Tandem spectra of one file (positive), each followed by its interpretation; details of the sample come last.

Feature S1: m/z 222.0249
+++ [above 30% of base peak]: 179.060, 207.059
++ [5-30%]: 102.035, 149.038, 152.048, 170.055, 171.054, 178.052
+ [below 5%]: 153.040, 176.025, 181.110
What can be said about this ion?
Probably not a sample metabolite as such: calcium adduct ion, CaC9H12NOS+. A better scan would help confirm this. Confidence 0.61. RT 206 s.

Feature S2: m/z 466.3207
+++ [above 30% of base peak]: 211.150 [C16H19+], 227.147, 241.190, 319.239 [C24H31+], 337.253 [C24H33O+], 338.256, 412.284 [C26H38NO3+ (3 H2O lost)]
++ [5-30%]: 145.100 [C11H13+], 155.083, 157.100 [C12H13+], 158.083, 171.114, 187.145, 198.112 [C10H16NO3+], 199.146 [C15H19+], 209.133 [C16H17+], 213.161 [C16H21+], 229.156 [C16H21O+], 243.181, 304.188, 320.251, 413.288
Identity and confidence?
Likely glycocholic acid, CC(CCC(=O)NCC(=O)O)C1CCC2C3C(O)CC4CC(O)CCC4(C)C3CC(O)C12C (C26H43NO6, [M+H]+). Likely class: Steroids and steroid derivatives. Confidence 0.84. RT 218 s.
Structure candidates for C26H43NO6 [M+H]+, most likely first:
- glycocholic acid, CC(CCC(=O)NCC(=O)O)C1CCC2C3C(O)CC4CC(O)CCC4(C)C3CC(O)C12C: 0.84
- something else: 0.16

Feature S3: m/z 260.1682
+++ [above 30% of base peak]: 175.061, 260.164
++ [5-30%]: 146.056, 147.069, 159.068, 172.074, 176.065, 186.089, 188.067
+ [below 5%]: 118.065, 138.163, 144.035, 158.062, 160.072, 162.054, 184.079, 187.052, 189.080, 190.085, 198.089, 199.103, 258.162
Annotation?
Probably not a sample metabolite as such: calcium adduct ion, CaC15H26N+. Confidence 0.53. RT 220 s.

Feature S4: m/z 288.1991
+++ [above 30% of base peak]: 159.068, 270.185 [C18H24NO+ (H2O lost)], 271.189, 288.195 [precursor]
++ [5-30%]: 160.073, 172.076 [C11H10NO+], 175.062, 184.074, 185.079, 198.093, 286.182
+ [below 5%]: 117.056, 147.073, 158.058, 161.076, 173.078, 176.068, 186.063, 188.073, 199.090, 200.068, 212.106
What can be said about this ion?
Tentative composition C18H26NO2+. A better scan would help confirm this. Confidence 0.81. RT 229 s.

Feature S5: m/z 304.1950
+++ [above 30% of base peak]: 286.178 [C18H24NO2+ (H2O lost)]
++ [5-30%]: 158.057, 159.065, 172.074 [C11H10NO+], 175.061, 176.068, 184.075, 198.088, 287.184
+ [below 5%]: 132.051, 134.066, 160.074, 162.057, 174.049, 183.071, 185.079, 186.050, 195.121, 202.077, 210.098, 226.122, 227.097
Annotation?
Tentative composition C18H26NO3+. Confidence 0.61. RT 237 s.

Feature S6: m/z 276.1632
+++ [above 30% of base peak]: 175.062, 274.181
++ [5-30%]: 146.056, 147.066, 159.068, 160.072, 176.068, 178.044, 186.089 [C12H12NO+ (C4H10O2 lost)], 188.072 [C11H10NO2+ (C5H12O lost)], 202.086 [C12H12NO2+ (C4H10O lost)], 273.200
+ [below 5%]: 130.070, 133.056, 135.071, 148.071, 162.059, 174.053, 189.077, 192.061, 207.059, 242.137
Identity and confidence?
Ion C16H22NO3+, likely [M+H]+ of C16H21NO3; structure open. Likely class: Quinolines and derivatives. Confidence 0.88. RT 258 s.
Structure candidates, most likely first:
- 2-heptyl-1,3-dihydroxyquinolin-4-one, CCCCCCCc1c(O)c(=O)c2ccccc2n1O as [M+H]+: 0.14
- 1-hydroxy-2-(7-hydroxyheptyl)quinolin-1-ium-4-ol, OCCCCCCCc1cc(O)c2ccccc2[n+]1O as [M+H]+: 0.11
- 3-hydroxy-2-(7-hydroxyheptyl)-1H-quinolin-4-one, OCCCCCCCc1nc2ccccc2c(O)c1O as [M+H]+ (in silico): 0.11
- something else: 0.64

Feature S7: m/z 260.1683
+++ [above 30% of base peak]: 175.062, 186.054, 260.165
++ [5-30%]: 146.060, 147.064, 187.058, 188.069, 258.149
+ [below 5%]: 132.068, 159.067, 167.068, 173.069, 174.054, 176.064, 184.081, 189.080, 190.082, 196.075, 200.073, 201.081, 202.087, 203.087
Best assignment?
Ion C16H22NO2+, likely [M+H]+ of C16H21NO2; structure open. RT 262 s.

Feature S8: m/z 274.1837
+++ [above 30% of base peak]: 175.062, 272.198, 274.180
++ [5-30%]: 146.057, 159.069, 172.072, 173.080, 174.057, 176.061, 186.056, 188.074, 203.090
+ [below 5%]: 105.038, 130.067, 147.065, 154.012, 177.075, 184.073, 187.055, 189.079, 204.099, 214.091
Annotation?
Tentative composition C17H24NO2+. A better scan would help confirm this. RT 278 s.

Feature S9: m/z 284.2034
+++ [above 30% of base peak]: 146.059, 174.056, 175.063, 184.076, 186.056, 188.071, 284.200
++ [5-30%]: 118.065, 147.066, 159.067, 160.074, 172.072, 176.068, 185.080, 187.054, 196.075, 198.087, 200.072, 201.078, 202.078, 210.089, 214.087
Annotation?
Probably not a sample metabolite as such: calcium adduct ion, CaC13H30N3O+. Confidence 0.91. RT 279 s.

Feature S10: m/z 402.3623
+++ [above 30% of base peak]: 283.261 [C18H35O2+], 296.290
++ [5-30%]: 71.055, 221.103, 227.086, 249.060, 273.123, 284.269, 288.200, 297.292
+ [below 5%]: 83.087, 95.082, 186.050, 287.140, 302.161
Which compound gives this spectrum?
[M]+ of C23H48NO4; a weak lead is 2-hexadecanoyloxyethyl-bis(2-hydroxyethyl)-methylazanium, CCCCCCCCCCCCCCCC(=O)OCC[N+](C)(CCO)CCO or something close to it. A better scan would help confirm this. Confidence 0.63. RT 289 s.
Structure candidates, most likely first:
- 2-hexadecanoyloxyethyl-bis(2-hydroxyethyl)-methylazanium, CCCCCCCCCCCCCCCC(=O)OCC[N+](C)(CCO)CCO as [M]+: 0.63
- 2-[2-[2-(methylamino)ethoxy]ethoxy]ethyl hexadecanoate, CCCCCCCCCCCCCCCC(=O)OCCOCCOCCNC as [M+H]+: 0.03
- something else: 0.34

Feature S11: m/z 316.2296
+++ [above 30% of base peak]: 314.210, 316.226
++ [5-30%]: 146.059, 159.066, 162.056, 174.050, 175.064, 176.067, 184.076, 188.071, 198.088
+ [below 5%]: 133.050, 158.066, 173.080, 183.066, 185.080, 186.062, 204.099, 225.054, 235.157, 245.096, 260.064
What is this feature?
Probably not a sample metabolite as such: calcium adduct ion, CaC17H35NNa+. Confidence 0.68. RT 291 s.

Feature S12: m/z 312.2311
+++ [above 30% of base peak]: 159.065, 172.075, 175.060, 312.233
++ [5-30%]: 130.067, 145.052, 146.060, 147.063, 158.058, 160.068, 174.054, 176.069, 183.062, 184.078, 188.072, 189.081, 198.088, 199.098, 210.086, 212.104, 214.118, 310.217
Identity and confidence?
Tentative composition C21H30NO+. A better scan would help confirm this. Much of the strong signal is not assigned to this ion. RT 291 s.

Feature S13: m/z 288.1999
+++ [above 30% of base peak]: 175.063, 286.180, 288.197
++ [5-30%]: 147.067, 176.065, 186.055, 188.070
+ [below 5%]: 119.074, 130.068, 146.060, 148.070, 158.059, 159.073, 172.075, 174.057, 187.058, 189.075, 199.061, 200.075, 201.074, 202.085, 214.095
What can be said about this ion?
Probably not a sample metabolite as such: calcium adduct ion, CaC17H30N+. Confidence 0.56. RT 293 s.

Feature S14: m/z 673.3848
+++ [above 30% of base peak]: 315.104, 381.259, 503.248, 673.379 [precursor]
++ [5-30%]: 169.042, 171.130, 209.096 [C15H13O+], 211.133, 245.038, 313.129, 316.104, 318.111, 357.189, 382.262, 409.180 [C19H30NaO8+], 504.253, 527.320, 537.221
+ [below 5%]: 203.026, 288.200, 349.142, 566.128
What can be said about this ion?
[M+Na]+ of C32H58O13; a weak lead is Rha-Rha-C10-C10, CCCCCCCC(CC(=O)O)OC(=O)CC(CCCCCCC)OC1OC(C)C(O)C(O)C1OC1OC(C)C(O)C(O)C1O or something close to it. Likely class: Fatty Acyls. Confidence 0.64. RT 299 s.
Structure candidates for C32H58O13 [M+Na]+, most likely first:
- Rha-Rha-C10-C10, CCCCCCCC(CC(=O)O)OC(=O)CC(CCCCCCC)OC1OC(C)C(O)C(O)C1OC1OC(C)C(O)C(O)C1O: 0.64
- CCCCCCCC(CC(=O)O)OC(=O)CC(CCCCCCC)OC1OC(C)C(O)C(OC2OC(C)C(O)C(O)C2O)C1O: 0.06
- CCCCCCCC(CC(=O)O)OC(=O)CC(CCCCCCC)OC1(OC2OC(C)C(O)C(O)C2O)COC(C)C(O)C1O: 0.05
- CCCCCC(C)C(CC(=O)O)OC(=O)CC(OC1OC(C)C(O)C(O)C1OC1OC(C)C(O)C(O)C1O)C(C)CCCCC: 0.04
- something else: 0.21

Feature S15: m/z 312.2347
+++ [above 30% of base peak]: 159.067, 172.075 [C11H10NO+], 312.231 [precursor]
++ [5-30%]: 146.058, 160.075 [C10H10NO+], 175.062, 185.085, 186.087, 188.070, 198.089 [C13H12NO+], 199.091, 310.213
+ [below 5%]: 147.061, 158.056, 173.078, 174.052, 184.081, 187.091, 189.075, 201.111, 210.090, 228.139 [C15H18NO+ (C6H12 lost)]
What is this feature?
Tentative composition C21H30NO+. A better scan would help confirm this. Confidence 0.80. RT 301 s.

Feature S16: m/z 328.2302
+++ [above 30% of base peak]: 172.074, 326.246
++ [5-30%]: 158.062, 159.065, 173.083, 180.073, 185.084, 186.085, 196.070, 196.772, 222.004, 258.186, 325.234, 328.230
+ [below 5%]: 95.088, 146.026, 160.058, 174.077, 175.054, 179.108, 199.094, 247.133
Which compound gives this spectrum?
Ion C21H30NO2+, likely [M+H]+ of C21H29NO2; structure open. Much of the strong signal is not assigned to this ion. RT 301 s.

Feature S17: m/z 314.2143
+++ [above 30% of base peak]: 175.064, 314.211 [precursor]
++ [5-30%]: 174.056 [C10H8NO2+], 176.069, 184.078, 186.056 [C11H8NO2+], 188.070 [C11H10NO2+], 189.077, 227.098, 245.101, 263.108, 312.219
+ [below 5%]: 107.079, 118.069, 146.057, 148.070, 151.076 [C9H11O2+], 154.066 [C11H8N+], 172.078, 198.095, 203.087, 231.051
What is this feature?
Tentative composition C20H28NO2+. Confidence 0.56. RT 308 s.
Structure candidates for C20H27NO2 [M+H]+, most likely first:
- 1-hydroxy-2-[(Z)-undec-4-enyl]quinolin-4-one, CCCCCCC=CCCCc1cc(=O)c2ccccc2n1O: 0.34
- 1-methoxy-3-methyl-2-[(E)-non-2-enyl]quinolin-4-one, CCCCCCC=CCc1c(C)c(=O)c2ccccc2n1OC: 0.04
- something else: 0.62

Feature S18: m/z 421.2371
+++ [above 30% of base peak]: 146.979, 321.144 [C12H27NaO6P+]
++ [5-30%]: 93.067, 203.040, 211.078, 221.054, 241.180, 259.078, 288.189, 288.980, 298.307, 322.137, 333.981, 377.963, 419.267
What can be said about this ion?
[M+Na]+ of C18H39O7P; probably Tri(butoxyethyl)phosphate, CCCCOCCOP(=O)(OCCOCCCC)OCCOCCCC or a near isomer. A better scan would help confirm this. Confidence 0.74. RT 309 s.
Structure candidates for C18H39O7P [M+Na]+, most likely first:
- Tri(butoxyethyl)phosphate, CCCCOCCOP(=O)(OCCOCCCC)OCCOCCCC: 0.44
- something else: 0.56

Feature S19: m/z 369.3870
+++ [above 30% of base peak]: 324.326 [C21H42NO+ (C2H7N lost)]
++ [5-30%]: 325.327
+ [below 5%]: 110.108, 123.118, 142.155, 146.049, 177.135, 202.182, 266.049, 268.258, 305.238, 326.321, 345.210, 355.350, 367.332
Identity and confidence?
[M+H]+ of C23H48N2O; a weak lead is Stearamidopropyl dimethylamine, CCCCCCCCCCCCCCCCCC(=O)NCCCN(C)C or something close to it. A better scan would help confirm this. Confidence 0.59. RT 314 s.
Structure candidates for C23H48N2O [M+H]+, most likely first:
- Stearamidopropyl dimethylamine, CCCCCCCCCCCCCCCCCC(=O)NCCCN(C)C: 0.59
- N-[3-(dimethylamino)propyl]-16-methylheptadecanamide, CC(C)CCCCCCCCCCCCCCC(=O)NCCCN(C)C: 0.04
- something else: 0.37

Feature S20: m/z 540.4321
+++ [above 30% of base peak]: 283.270, 340.321 [C21H42NO2+]
++ [5-30%]: 81.067, 102.090 [C5H12NO+], 116.987, 161.991, 197.121, 207.051, 227.102, 258.145, 273.141, 284.264, 300.083, 341.321, 342.339 [C21H44NO2+], 366.332, 367.345, 391.188, 395.277 [C23H39O5+], 395.486, 540.429 [precursor]
+ [below 5%]: 201.006
What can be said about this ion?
Ion C31H58NO6+, likely [M+H]+ of C31H57NO6; structure open. Likely class: Fatty Acyls. A better scan would help confirm this. Confidence 0.85. RT 318 s.
Structure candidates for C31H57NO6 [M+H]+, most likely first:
- CCCCCCCCCCCCCCCC(=O)OCCN1C(C)(C)CC(OC(=O)CCC(=O)O)CC1(C)C (in silico): 0.18
- something else: 0.82

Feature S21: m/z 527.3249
+++ [above 30% of base peak]: 211.131, 357.189, 381.260 [C20H38NaO5+], 527.320 [precursor]
++ [5-30%]: 169.054, 212.132, 245.108, 287.114 [C13H19O7+], 358.187, 382.264, 409.181, 509.317
+ [below 5%]: 187.054, 200.992, 203.099, 221.103 [C9H17O6+], 263.047, 263.117, 305.123, 317.126 [C14H21O8+], 329.118 [C13H22NaO8+], 373.160
Best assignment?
[M+Na]+ of C26H48O9; a weak lead is Rha-C10-C10, CCCCCCCC(CC(=O)O)OC(=O)CC(CCCCCCC)OC1OC(C)C(O)C(O)C1O or something close to it. A better scan would help confirm this. Confidence 0.61. RT 322 s.
Structure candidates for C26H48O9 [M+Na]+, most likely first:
- Rha-C10-C10, CCCCCCCC(CC(=O)O)OC(=O)CC(CCCCCCC)OC1OC(C)C(O)C(O)C1O: 0.61
- CCCCCCCCC(OC(=O)CC(CCCCCCC)OC1OC(C)C(O)C(O)C1O)C(=O)O: 0.03
- something else: 0.36

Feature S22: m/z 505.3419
+++ [above 30% of base peak]: 153.127 [C10H17O+], 171.136 [C10H19O2+]
++ [5-30%]: 107.082, 111.113, 135.117 [C10H15+], 154.130, 172.143
+ [below 5%]: 67.052, 69.071, 81.072, 83.086, 87.080, 97.068, 101.059, 109.104, 112.083, 115.076, 136.120, 181.154, 182.158, 189.152, 259.119
Annotation?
[M+H]+ of C26H48O9; probably Rha-C10-C10, CCCCCCCC(CC(=O)O)OC(=O)CC(CCCCCCC)OC1OC(C)C(O)C(O)C1O or a near isomer. Likely class: Fatty Acyls. Confidence 0.78. RT 322 s.
Structure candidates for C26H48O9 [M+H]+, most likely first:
- Rha-C10-C10, CCCCCCCC(CC(=O)O)OC(=O)CC(CCCCCCC)OC1OC(C)C(O)C(O)C1O: 0.78
- something else: 0.22

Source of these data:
Organism: Pseudomonas aeruginosa
Mass spectrometer: microTOF LC
Preparation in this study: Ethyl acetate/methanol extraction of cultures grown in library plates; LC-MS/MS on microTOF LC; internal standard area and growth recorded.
Strain: PA14
Genotype: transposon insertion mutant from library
Extract: ethyl acetate/methanol
Project: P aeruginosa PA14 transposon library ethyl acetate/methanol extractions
